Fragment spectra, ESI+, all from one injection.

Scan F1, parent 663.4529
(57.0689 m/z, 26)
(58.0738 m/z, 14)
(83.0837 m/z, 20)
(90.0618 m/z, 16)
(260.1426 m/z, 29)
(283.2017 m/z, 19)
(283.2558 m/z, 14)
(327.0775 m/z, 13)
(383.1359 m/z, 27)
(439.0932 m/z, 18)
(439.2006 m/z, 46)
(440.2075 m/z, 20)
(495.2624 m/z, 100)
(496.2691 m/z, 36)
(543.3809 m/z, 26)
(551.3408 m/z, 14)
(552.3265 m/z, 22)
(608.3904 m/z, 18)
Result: Likely formula C42H63O4P ([M+H]+, ion C42H64O4P+). Eluted at 12.1 min.

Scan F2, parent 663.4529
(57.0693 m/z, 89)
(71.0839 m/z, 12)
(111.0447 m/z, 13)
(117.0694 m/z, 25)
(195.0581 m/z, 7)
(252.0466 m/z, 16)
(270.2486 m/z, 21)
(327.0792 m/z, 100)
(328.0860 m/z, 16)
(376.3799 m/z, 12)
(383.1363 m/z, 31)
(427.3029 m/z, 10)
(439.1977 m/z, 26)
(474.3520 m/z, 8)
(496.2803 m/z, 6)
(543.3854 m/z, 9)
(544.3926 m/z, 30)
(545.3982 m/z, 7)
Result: Best ion formula, uncertain: C42H64O4P+. Eluted at 12.1 min.

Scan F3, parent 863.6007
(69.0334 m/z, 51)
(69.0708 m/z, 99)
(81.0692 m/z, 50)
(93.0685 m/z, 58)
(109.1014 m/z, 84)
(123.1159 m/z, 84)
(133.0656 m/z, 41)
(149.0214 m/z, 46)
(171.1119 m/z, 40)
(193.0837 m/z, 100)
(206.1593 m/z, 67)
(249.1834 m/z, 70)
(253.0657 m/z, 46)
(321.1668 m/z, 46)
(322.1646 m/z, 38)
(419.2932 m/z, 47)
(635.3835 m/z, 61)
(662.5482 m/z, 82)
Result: By mass alone: 123.1159 C9H15+, 109.1014 C8H13+, 81.0692 C6H9+. Eluted at 12.1 min.

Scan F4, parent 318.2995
(70.0657 m/z, 93) [C4H8N+]
(88.0752 m/z, 100) [C4H10NO+]
(275.1606 m/z, 9)
Result: Best ion formula, uncertain: C18H40NO3+. Estimated probability 0.89. Eluted at 12.1 min.
Candidates for C18H36O3 [M+NH4]+, with the chance of each: 15-propoxypentadecanoic acid, CCCOCCCCCCCCCCCCCCC(=O)O (6%); 16-ethoxyhexadecanoic acid, CCOCCCCCCCCCCCCCCCC(=O)O (4%); none of these (90%)

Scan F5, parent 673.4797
(69.0444 m/z, 17)
(89.0592 m/z, 7)
(97.1008 m/z, 10) [C7H13+]
(130.1584 m/z, 8)
(227.1652 m/z, 5) [C13H23O3+]
(248.1549 m/z, 5) [C19H20+•]
(267.2076 m/z, 19) [C13H32O3P+]
(281.2473 m/z, 8) [C18H33O2+]
(288.2357 m/z, 6)
(377.3211 m/z, 8)
(385.2734 m/z, 5)
(399.2868 m/z, 18) [C19H44O6P+]
(449.3207 m/z, 1)
(640.4365 m/z, 1)
(640.5436 m/z, 5)
(673.4812 m/z, 100) [C37H70O8P+ (precursor)]
Result: Best ion formula, uncertain: C37H70O8P+. This scan alone may not settle the call. Estimated probability 0.73. Eluted at 12.1 min.

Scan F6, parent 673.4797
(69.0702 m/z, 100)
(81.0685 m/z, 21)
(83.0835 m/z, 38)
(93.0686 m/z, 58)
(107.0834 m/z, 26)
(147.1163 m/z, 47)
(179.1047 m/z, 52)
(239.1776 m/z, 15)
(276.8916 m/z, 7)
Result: A weak lead: PA 34:2, C37H69O8P, [M+H]+. Eluted at 12.1 min.

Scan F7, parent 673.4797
(89.0593 m/z, 6)
(133.0863 m/z, 12)
(167.1774 m/z, 4)
(171.1166 m/z, 2) [C13H15+]
(196.0992 m/z, 6)
(265.1815 m/z, 1)
(293.1367 m/z, 23) [C16H21O5+]
(295.1361 m/z, 5)
(373.2556 m/z, 1)
(388.3272 m/z, 5)
(396.1828 m/z, 5)
(460.2827 m/z, 7)
(461.2931 m/z, 1)
(557.3123 m/z, 5)
(629.3022 m/z, 2)
(639.5346 m/z, 5)
(641.8018 m/z, 3)
(673.4772 m/z, 100) [C37H70O8P+ (precursor)]
Result: Best ion formula, uncertain: C37H70O8P+. This scan alone may not settle the call. Estimated probability 0.73. Eluted at 12.1 min.

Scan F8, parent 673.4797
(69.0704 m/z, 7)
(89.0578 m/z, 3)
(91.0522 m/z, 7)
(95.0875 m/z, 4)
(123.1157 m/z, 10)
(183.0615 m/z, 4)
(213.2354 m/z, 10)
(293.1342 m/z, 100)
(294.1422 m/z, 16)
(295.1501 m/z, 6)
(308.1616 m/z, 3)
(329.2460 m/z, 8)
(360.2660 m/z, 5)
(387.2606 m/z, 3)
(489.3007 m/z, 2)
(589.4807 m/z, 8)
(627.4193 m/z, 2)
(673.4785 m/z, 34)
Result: Best ion formula, uncertain: C37H70O8P+. This scan alone may not settle the call. Eluted at 12.1 min.

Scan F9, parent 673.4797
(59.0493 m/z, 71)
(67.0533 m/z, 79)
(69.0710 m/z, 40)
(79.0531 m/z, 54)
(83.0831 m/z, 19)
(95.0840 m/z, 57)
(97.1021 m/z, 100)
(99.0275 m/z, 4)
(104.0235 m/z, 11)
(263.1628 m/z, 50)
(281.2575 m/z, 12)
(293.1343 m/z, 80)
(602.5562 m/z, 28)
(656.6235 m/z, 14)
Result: Best ion formula, uncertain: C37H70O8P+. Eluted at 12.1 min.

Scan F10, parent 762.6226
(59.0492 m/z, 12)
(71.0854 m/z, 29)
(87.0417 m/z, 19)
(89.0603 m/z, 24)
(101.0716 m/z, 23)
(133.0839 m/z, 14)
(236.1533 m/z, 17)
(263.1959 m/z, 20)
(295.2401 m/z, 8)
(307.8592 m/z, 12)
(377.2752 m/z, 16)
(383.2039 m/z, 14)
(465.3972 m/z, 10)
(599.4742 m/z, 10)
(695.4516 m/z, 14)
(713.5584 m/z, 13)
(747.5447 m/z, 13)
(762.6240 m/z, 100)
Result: By mass alone: 101.0716 C4H9N2O+, 89.0603 C4H9O2+, 71.0854 C5H11+, 59.0492 C3H7O+. Often a marker: 89.0603 (polyethylene glycol unit); isomers are possible. Eluted at 12.1 min.

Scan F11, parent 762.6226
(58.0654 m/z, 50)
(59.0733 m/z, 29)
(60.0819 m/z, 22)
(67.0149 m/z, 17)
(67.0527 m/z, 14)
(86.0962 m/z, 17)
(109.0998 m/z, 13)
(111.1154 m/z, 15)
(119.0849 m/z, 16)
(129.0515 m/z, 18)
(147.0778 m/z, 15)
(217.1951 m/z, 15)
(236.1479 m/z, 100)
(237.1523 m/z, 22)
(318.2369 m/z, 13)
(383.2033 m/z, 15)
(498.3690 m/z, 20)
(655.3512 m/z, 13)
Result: By mass alone: 119.0849 C9H11+, 86.0962 C5H12N+, 58.0654 C3H8N+. Often a marker: 86.0962 (leucine or isoleucine immonium); isomers are possible. Eluted at 12.1 min.

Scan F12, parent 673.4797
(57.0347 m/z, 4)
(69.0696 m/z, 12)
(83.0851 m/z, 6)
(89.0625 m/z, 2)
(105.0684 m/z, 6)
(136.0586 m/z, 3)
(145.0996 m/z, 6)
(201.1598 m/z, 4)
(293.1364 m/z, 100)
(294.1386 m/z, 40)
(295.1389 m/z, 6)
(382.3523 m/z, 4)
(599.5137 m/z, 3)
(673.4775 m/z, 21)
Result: Best ion formula, uncertain: C37H70O8P+. This scan alone may not settle the call. Eluted at 12.2 min.

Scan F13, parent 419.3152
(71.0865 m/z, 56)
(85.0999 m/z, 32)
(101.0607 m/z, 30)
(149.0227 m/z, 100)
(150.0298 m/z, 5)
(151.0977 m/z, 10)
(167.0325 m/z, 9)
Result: The ion is C26H43O4+. This scan alone may not settle the call. Eluted at 12.2 min.

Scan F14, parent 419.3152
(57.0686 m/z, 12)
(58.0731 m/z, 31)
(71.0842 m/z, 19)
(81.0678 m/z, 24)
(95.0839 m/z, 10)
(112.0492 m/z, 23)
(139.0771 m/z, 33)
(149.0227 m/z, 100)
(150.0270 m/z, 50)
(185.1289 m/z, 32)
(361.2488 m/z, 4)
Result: The ion is C26H43O4+. Much of the strong signal is not assigned to this ion. Eluted at 12.2 min.

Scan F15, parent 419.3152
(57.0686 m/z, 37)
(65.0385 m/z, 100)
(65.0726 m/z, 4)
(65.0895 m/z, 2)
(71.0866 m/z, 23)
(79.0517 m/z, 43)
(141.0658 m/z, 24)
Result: Likely formula C26H42O4 ([M+H]+, ion C26H43O4+). Eluted at 12.2 min.

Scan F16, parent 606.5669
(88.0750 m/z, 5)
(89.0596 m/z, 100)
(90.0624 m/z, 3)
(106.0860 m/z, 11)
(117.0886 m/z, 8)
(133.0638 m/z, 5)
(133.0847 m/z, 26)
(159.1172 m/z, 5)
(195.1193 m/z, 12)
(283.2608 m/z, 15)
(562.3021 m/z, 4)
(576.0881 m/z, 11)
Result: By mass alone: 159.1172 C12H15+, 106.0860 C4H12NO2+, 89.0596 C4H9O2+, 88.0750 C4H10NO+. Often a marker: 89.0596 (polyethylene glycol unit); isomers are possible. Eluted at 12.2 min.

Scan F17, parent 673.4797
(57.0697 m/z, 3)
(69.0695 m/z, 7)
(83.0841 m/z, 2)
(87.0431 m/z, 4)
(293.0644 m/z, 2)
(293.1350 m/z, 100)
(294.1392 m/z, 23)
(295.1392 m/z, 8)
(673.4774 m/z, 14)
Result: Best ion formula, uncertain: C37H70O8P+. This scan alone may not settle the call. Eluted at 12.2 min.

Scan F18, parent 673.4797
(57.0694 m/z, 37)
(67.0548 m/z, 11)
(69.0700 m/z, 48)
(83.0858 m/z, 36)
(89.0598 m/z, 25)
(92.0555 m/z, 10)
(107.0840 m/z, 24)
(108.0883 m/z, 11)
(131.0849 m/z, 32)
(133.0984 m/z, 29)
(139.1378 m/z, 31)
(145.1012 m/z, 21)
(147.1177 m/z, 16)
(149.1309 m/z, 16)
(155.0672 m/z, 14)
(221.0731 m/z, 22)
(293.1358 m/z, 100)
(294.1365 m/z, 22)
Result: Best ion formula, uncertain: C37H70O8P+. This scan alone may not settle the call. Eluted at 12.2 min.

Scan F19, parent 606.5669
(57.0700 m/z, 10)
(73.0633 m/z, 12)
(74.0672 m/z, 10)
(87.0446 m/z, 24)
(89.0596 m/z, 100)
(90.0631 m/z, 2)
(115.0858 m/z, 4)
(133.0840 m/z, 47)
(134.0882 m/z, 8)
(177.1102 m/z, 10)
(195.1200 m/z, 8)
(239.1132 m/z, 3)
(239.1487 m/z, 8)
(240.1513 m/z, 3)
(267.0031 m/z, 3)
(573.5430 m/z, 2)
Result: By mass alone: 89.0596 C4H9O2+, 87.0446 C4H7O2+, 57.0700 C4H9+. Often a marker: 89.0596 (polyethylene glycol unit); isomers are possible. Eluted at 12.2 min.

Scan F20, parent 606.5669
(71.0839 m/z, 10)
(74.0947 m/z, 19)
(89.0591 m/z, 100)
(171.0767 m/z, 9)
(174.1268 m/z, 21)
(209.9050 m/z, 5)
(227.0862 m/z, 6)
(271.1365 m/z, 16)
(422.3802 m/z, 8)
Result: By mass alone: 174.1268 C12H16N+, 89.0591 C4H9O2+. Often a marker: 89.0591 (polyethylene glycol unit); isomers are possible. Eluted at 12.2 min.

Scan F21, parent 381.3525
(55.0550 m/z, 34) [C4H7+]
(67.0538 m/z, 100) [C5H7+]
(79.0537 m/z, 21) [C6H7+]
(81.0690 m/z, 90) [C6H9+]
(83.0848 m/z, 31) [C6H11+]
(110.1037 m/z, 27)
(115.0529 m/z, 25)
(121.1005 m/z, 54) [C9H13+]
(123.1188 m/z, 17)
(133.1000 m/z, 20)
(135.1160 m/z, 15) [C10H15+]
(145.0993 m/z, 38)
(147.1175 m/z, 8) [C11H15+]
(157.1024 m/z, 33)
(159.1168 m/z, 36) [C12H15+]
(160.1165 m/z, 35)
(173.1323 m/z, 8) [C13H17+]
(243.1705 m/z, 41)
Result: Best ion formula, uncertain: C28H45+. This scan alone may not settle the call. Estimated probability 0.76. Eluted at 12.2 min.

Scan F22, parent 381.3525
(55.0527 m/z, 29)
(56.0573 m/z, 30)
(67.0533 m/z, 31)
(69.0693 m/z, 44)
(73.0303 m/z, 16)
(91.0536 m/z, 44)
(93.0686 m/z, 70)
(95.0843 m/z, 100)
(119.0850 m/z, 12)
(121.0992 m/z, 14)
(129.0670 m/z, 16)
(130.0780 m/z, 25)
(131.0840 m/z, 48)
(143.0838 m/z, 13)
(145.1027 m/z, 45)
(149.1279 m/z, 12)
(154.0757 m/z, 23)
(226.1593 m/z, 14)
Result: Best ion formula, uncertain: C28H45+. This scan alone may not settle the call. Eluted at 12.2 min.

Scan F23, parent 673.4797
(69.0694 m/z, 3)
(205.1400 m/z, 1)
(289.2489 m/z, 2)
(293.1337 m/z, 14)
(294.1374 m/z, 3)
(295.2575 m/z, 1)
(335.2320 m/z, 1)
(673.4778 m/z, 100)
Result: Best ion formula, uncertain: C37H70O8P+. This scan alone may not settle the call. Eluted at 12.2 min.

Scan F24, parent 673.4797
(55.0549 m/z, 12) [C4H7+]
(60.0796 m/z, 9)
(69.0695 m/z, 100) [C5H9+]
(79.0515 m/z, 7)
(81.0722 m/z, 9)
(86.0958 m/z, 6)
(91.0524 m/z, 13)
(97.0973 m/z, 7)
(102.0266 m/z, 6)
(110.1031 m/z, 9)
(145.1011 m/z, 13) [C11H13+]
(225.1087 m/z, 16)
(229.1164 m/z, 12)
(293.1363 m/z, 73)
(294.1393 m/z, 11)
(295.1337 m/z, 12) [C19H19O3+]
(556.4254 m/z, 6)
(602.5419 m/z, 9)
Result: A weak lead: PA 34:2, C37H69O8P, [M+H]+. Estimated probability 0.53. Eluted at 12.2 min.

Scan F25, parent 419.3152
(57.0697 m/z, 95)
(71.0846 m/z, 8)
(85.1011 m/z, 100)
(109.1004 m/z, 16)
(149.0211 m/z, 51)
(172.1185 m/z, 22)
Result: By mass alone: 172.1185 C6H14N5O+, 109.1004 C8H13+, 85.1011 C6H13+, 71.0846 C5H11+, 57.0697 C4H9+. Eluted at 12.2 min.

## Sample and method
Source: Tunicata
MS platform: 6545 Q-TOF LC/MS
Preparation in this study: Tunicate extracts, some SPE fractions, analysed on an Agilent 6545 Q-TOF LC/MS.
Sample metadata: method: Agilent 6545 Q-TOF LC/MS; material: tunicate
Study: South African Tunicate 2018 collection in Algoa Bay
